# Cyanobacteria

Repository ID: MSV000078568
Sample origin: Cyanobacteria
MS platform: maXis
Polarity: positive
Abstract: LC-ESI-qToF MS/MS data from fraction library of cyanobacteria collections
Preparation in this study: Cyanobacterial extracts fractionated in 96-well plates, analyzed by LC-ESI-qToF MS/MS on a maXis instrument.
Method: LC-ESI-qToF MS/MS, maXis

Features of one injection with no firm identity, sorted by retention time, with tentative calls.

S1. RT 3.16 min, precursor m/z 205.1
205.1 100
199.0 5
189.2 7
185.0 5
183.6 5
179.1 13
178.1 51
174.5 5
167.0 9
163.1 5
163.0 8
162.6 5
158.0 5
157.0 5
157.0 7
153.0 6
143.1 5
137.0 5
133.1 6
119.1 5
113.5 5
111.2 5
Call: Ion formula C10H18N2NaO+; adduct and structure open. This scan alone may not settle the call.

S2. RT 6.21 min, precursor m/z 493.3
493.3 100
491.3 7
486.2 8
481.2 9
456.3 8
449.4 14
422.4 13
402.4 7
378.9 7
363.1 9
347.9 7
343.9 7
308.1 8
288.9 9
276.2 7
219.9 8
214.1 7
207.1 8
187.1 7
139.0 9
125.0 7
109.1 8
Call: Ion formula C26H46NaO7+; adduct and structure open. This ion alone may not settle the call.

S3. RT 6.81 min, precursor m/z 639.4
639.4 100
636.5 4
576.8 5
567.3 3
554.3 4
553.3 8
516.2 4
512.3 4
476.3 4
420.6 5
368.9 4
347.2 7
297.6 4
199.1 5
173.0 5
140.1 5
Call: Tentative composition C33H60NaO10+. This ion alone may not settle the call.

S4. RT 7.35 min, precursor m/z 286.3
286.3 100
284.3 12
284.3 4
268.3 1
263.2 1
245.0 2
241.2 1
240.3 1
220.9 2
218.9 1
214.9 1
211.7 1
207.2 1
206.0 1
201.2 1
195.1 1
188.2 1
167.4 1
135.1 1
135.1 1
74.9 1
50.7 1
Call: Tentative composition C18H40NO+. This scan alone may not settle the call.

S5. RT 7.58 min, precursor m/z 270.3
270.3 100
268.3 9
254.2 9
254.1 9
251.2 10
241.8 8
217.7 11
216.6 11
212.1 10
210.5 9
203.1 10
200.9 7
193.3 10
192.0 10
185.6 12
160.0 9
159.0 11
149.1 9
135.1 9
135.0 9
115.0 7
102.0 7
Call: Tentative composition C18H40N+. May be an in-source fragment.

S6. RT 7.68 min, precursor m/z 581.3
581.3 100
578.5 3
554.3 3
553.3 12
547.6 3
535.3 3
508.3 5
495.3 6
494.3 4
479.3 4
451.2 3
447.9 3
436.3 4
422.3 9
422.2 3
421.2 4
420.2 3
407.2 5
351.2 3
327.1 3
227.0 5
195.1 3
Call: Likely formula C35H40N4O4 ([M+H]+, ion C35H41N4O4+). This scan alone may not settle the call. Estimated probability 0.72.

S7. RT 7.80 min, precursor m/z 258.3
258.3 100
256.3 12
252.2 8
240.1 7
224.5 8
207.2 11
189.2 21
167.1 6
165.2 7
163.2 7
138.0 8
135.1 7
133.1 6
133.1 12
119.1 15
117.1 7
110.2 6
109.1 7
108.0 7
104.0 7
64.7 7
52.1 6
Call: Tentative composition C16H36NO+. This scan alone may not settle the call.

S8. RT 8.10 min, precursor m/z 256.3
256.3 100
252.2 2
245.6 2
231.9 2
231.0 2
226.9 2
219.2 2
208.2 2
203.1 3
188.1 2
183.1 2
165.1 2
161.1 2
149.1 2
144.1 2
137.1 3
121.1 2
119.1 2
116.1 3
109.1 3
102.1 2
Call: Tentative composition C16H34NO+. May be an in-source fragment.

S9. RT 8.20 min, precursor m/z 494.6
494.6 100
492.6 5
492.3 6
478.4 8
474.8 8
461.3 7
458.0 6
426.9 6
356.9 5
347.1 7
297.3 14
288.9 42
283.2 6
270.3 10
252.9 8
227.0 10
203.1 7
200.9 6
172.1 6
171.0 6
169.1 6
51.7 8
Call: Tentative composition C34H72N+. The call may need more than this one scan.

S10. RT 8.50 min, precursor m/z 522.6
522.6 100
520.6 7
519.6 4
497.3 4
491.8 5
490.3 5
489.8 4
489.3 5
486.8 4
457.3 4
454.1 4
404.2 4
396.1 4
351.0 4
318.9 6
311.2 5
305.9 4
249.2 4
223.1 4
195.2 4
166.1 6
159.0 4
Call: Tentative composition C36H76N+. This scan alone may not settle the call.

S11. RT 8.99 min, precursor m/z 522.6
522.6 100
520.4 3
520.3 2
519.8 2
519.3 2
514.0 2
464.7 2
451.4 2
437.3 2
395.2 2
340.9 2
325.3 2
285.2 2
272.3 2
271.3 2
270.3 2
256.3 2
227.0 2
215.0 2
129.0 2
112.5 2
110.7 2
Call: Tentative composition C36H76N+. This scan alone may not settle the call.

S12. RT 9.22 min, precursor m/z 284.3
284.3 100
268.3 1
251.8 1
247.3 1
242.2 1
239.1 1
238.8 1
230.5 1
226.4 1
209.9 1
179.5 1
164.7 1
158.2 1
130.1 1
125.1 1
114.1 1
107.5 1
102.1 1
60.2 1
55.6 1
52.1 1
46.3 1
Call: Ion formula C18H38NO+; adduct and structure open. This scan alone may not settle the call.

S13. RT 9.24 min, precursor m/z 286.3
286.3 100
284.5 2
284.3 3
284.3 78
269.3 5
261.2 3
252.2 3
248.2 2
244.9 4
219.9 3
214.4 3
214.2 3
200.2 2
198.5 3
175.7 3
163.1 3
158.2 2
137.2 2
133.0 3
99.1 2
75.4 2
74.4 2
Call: Ion formula C18H40NO+; adduct and structure open. This scan alone may not settle the call.

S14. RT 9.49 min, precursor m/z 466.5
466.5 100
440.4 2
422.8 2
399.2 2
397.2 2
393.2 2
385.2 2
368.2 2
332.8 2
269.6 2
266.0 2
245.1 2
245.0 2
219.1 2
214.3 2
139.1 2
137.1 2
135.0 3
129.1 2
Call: Tentative composition C32H68N+. This scan alone may not settle the call.

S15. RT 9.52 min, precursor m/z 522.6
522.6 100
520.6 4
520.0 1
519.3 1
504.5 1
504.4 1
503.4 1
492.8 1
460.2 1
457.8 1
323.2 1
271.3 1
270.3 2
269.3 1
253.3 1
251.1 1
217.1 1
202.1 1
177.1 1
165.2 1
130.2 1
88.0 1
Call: Tentative composition C36H76N+. This scan alone may not settle the call.

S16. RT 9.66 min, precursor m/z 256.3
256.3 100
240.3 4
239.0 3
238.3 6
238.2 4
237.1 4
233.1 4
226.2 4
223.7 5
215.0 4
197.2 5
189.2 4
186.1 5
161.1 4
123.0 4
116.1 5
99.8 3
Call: Tentative composition C16H34NO+. May be an in-source fragment.

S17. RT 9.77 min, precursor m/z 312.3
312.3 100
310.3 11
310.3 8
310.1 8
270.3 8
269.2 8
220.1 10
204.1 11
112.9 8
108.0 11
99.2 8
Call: Tentative composition C20H42NO+. This scan alone may not settle the call.

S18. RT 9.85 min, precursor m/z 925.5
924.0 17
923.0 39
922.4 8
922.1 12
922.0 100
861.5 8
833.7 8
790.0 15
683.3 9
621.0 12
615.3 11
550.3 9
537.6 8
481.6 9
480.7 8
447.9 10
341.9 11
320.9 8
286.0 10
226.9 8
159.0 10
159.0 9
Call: Tentative composition C55H74N4NaO7+. This ion alone may not settle the call.

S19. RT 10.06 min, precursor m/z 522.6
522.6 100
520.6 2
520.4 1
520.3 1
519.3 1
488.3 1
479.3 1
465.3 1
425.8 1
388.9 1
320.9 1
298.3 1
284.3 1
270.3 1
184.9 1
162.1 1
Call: Tentative composition C36H76N+. This scan alone may not settle the call.

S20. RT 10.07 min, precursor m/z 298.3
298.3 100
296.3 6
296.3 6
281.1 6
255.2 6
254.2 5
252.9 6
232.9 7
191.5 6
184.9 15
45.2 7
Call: Tentative composition C19H40NO+. This scan alone may not settle the call.

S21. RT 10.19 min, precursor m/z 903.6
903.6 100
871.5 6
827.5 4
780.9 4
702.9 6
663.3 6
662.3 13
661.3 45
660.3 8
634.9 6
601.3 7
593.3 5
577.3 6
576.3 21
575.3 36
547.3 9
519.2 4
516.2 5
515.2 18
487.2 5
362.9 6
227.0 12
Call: Tentative composition C55H75N4O7+. The call may need more than this one scan. Estimated probability 0.52.

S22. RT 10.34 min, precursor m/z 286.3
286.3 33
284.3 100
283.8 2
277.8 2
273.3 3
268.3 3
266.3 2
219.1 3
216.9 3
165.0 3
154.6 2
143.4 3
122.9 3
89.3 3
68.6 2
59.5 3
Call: Ion formula C18H40NO+; adduct and structure open. This scan alone may not settle the call.
